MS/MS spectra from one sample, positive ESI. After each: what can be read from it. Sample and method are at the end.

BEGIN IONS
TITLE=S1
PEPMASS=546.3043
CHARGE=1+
86.0967 345
95.0856 285 C7H11+
109.1012 366 C8H13+
140.0683 369
145.1013 434 C11H13+
289.2158 493 C19H29O2+
395.2953 802 C27H39O2+
413.3055 999 C27H41O3+
414.3072 360
431.3152 595 C27H43O4+
END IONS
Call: Best ion formula, uncertain: C30H44NO8+. This spectrum alone may not be enough to confirm it. Estimated probability 0.58. RT = 3.6 min

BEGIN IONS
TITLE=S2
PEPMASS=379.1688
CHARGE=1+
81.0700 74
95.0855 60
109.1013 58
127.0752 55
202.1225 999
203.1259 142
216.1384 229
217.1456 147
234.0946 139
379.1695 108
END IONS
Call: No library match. Candidate ion formulas, none certain: C19H27N2O4S+ (score 0.24, explains 90%). Small ions: 109.1013 C8H13+, 95.0855 C7H11+, 81.0700 C6H9+. RT = 3.3 min

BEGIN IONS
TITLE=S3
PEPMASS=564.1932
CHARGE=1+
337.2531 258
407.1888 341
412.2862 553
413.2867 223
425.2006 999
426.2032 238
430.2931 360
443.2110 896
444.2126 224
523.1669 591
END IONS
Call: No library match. No formula scored well. RT = 3.5 min

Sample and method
Source: Mus musculus
Mass spectrometer: Q Exactive
Preparation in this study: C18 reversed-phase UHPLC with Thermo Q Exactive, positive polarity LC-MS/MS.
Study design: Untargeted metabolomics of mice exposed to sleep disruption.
Strain: C57BL/6N
Treatment: sleep disruption (group not specified)
Method: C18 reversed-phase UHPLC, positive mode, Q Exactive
Dataset: ONR MouseStudy
Tags: Sleep disruption
MassIVE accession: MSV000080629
